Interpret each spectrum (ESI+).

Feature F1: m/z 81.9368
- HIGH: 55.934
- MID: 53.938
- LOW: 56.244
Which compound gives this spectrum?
Likely inorganic or metal-containing ion. Estimated probability 0.80. Elutes at 0.1 min.

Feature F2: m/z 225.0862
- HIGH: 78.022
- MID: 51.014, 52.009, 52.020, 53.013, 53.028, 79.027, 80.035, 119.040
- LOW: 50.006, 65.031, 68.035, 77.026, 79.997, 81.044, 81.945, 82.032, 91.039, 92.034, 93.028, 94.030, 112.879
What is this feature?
Ion formula probably C10H13N2O4+. Elutes at 0.5 min.

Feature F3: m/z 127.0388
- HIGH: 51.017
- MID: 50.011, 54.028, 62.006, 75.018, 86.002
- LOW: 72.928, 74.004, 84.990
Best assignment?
Ion formula probably C6H7O3+. A better scan would help confirm this. Some main peaks are unassigned, so the spectrum may be mixed. Elutes at 0.9 min.

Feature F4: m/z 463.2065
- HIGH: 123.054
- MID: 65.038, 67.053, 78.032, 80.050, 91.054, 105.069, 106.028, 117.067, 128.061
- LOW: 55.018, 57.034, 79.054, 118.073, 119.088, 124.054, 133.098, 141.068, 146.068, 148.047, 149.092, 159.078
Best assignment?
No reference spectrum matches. Ranked ion formulas (unconfirmed): C23H31N2O8+ 0.11. Fragments with one fitting formula: 80.050 C5H6N+, 57.034 C3H5O+, 55.018 C3H3O+. Elutes at 0.4 min.

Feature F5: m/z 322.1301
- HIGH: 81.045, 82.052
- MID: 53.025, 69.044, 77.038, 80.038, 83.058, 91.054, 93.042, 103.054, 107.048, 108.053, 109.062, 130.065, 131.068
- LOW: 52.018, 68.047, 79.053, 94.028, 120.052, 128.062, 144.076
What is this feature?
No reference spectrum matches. No formula scored well. Fragments with one fitting formula: 103.054 C8H7+, 69.044 C3H5N2+, 52.018 C3H2N+. Elutes at 0.8 min.

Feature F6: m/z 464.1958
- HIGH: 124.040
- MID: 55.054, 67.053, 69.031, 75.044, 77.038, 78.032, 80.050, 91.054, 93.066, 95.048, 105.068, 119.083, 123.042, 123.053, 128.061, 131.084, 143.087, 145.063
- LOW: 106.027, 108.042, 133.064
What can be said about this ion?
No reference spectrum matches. No formula scored well. Fragments with one fitting formula: 91.054 C7H7+, 80.050 C5H6N+, 75.044 C3H7O2+, 55.054 C4H7+. Elutes at 0.7 min.

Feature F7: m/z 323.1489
- HIGH: 77.038 [C6H5+], 91.053 [C7H7+]
- MID: 55.018 [C3H3O+], 65.040 [C5H5+], 67.053 [C5H7+], 79.054 [C6H7+], 82.051, 103.056, 105.069 [C8H9+], 115.053 [C9H7+], 116.061, 117.068 [C9H9+], 127.052, 128.061, 129.060, 130.070, 131.051, 131.065, 133.061, 141.067, 145.063 [C10H9O+], 148.058
Identity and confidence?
Ion formula probably C17H23O6+. Estimated probability 0.66. Elutes at 0.8 min.

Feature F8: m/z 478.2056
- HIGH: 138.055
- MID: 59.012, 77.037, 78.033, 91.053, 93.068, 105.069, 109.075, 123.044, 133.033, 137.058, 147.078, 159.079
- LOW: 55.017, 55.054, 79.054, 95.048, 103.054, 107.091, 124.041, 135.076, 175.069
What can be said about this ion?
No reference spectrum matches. No formula scored well. Fragments with one fitting formula: 59.012 C2H3O2+, 55.054 C4H7+, 55.017 C3H3O+. Elutes at 0.8 min.

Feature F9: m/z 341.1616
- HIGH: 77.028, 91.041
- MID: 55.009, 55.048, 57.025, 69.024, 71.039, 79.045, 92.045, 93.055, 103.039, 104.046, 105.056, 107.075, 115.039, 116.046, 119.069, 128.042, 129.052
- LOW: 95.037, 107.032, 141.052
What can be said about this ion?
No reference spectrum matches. No formula scored well. Fragments with one fitting formula: 119.069 C5H11O3+, 107.032 C3H7O4+. Elutes at 0.9 min.

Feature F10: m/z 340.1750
- HIGH: 79.054 [C6H7+], 93.069 [C7H9+], 105.071 [C8H9+], 115.055 [C9H7+], 129.069 [C10H9+], 131.072, 136.074 [C8H10NO+]
- MID: 54.030, 77.038 [C6H5+], 91.054 [C7H7+], 93.058, 106.068, 116.046, 117.071 [C9H9+], 122.058 [C7H8NO+], 128.060, 130.062, 132.079 [C9H10N+], 143.081, 145.063 [C10H9O+], 146.096 [C10H12N+], 164.106 [C10H14NO+]
What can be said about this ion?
Ion formula probably C17H26NO6+. Another ion of the same compound would help confirm this. Estimated probability 0.77. Elutes at 0.7 min.

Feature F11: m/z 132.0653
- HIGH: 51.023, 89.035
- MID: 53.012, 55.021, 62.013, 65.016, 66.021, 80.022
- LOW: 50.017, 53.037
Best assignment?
Ion formula probably C5H10NO3+. Some main peaks are unassigned, so the spectrum may be mixed. Elutes at 0.5 min.

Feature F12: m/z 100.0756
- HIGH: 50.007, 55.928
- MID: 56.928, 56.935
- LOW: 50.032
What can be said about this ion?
Ion formula probably C5H10NO+. Some main peaks are unassigned, so the spectrum may be mixed. Elutes at 0.6 min.

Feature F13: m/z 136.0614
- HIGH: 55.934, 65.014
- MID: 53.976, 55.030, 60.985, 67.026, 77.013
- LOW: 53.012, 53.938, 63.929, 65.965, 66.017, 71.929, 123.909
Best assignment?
Ion formula probably C5H6N5+. Some main peaks are unassigned, so the spectrum may be mixed. Elutes at 0.4 min.

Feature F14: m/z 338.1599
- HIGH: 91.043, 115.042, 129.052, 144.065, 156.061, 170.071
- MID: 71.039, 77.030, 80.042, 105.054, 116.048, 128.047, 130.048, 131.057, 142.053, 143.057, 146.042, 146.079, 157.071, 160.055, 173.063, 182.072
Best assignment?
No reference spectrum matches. No formula scored well. Fragments with one fitting formula: 105.054 C4H9O3+. Elutes at 0.6 min.

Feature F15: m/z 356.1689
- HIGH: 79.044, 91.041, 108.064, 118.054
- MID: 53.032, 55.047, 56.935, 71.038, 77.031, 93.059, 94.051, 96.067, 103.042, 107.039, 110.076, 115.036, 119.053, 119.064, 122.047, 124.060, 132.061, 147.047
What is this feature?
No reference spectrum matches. No formula scored well. Fragments with one fitting formula: 108.064 C3H10NO3+. Elutes at 0.6 min.

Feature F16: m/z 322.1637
- HIGH: 91.053 [C7H7+], 128.062, 129.069 [C10H9+], 130.066 [C9H8N+], 144.053
- MID: 55.052, 74.012, 77.036, 82.063 [C5H8N+], 115.051, 131.075, 131.087, 141.069 [C11H9+], 143.070 [C7H11O3+], 144.080 [C10H10N+], 152.057, 156.077, 157.085 [C8H13O3+], 159.069, 165.066, 167.071 [C9H11O3+], 196.069
Annotation?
Ion formula probably C17H24NO5+. Estimated probability 0.81. Elutes at 0.7 min.

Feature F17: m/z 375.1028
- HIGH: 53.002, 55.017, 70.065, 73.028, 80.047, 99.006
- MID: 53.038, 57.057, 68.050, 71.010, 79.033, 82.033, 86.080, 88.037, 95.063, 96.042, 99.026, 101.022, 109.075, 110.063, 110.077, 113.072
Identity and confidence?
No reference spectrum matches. No formula scored well. Fragments with one fitting formula: 113.072 C5H9N2O+, 73.028 C3H5O2+, 70.065 C4H8N+, 68.050 C4H6N+, 55.017 C3H3O+. Elutes at 0.5 min.

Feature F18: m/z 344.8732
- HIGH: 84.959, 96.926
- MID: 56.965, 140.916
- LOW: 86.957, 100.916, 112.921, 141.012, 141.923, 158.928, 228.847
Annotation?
Likely inorganic or metal-containing ion. Estimated probability 0.80. Elutes at 0.3 min.

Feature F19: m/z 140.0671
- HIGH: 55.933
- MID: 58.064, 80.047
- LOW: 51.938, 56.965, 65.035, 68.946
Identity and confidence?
Ion formula C5H11NNaO2+; adduct and structure open. Another ion of the same compound would help confirm this. Some main peaks are unassigned, so the spectrum may be mixed. Elutes at 0.4 min.

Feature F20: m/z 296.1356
- HIGH: 120.043 [C7H6NO+]
- MID: 55.018 [C3H3O+], 69.033 [C4H5O+], 69.045 [C3H5N2+], 71.011, 71.060 [C3H7N2+], 79.026, 80.035 [CH6NO3+], 93.031, 94.038, 107.030, 108.042, 119.035, 121.050, 122.055, 135.072, 148.062 [C6H6N5+], 149.066, 164.094
- LOW: 56.036, 66.033 [C4H4N+], 67.028 [C3H3N2+]
What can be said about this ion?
Likely N6,N6-Dimethyladenosine, CN(C)c1ncnc2c1ncn2C1OC(CO)C(O)C1O (C12H17N5O4, [M+H]+). Estimated probability 0.74. Elutes at 0.7 min.
Ranked candidates for C12H17N5O4 [M+H]+: N6,N6-Dimethyladenosine, CN(C)c1ncnc2c1ncn2C1OC(CO)C(O)C1O 74%; other 26%

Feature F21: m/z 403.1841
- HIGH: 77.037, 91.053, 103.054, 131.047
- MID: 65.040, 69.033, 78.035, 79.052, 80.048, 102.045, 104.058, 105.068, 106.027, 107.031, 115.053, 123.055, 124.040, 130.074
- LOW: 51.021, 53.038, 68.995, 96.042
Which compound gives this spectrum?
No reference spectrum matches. No formula scored well. Fragments with one fitting formula: 65.040 C5H5+. Elutes at 0.4 min.

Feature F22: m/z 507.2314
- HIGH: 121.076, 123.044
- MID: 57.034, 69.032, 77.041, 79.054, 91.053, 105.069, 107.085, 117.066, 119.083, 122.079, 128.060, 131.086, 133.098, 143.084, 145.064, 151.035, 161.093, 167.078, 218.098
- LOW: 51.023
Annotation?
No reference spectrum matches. No formula scored well. Fragments with one fitting formula: 107.085 C8H11+, 79.054 C6H7+, 57.034 C3H5O+. Elutes at 0.8 min.

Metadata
Source: Antarctic bacteria
Acquired on: Agilent QTOF
Medium: ISP2
Data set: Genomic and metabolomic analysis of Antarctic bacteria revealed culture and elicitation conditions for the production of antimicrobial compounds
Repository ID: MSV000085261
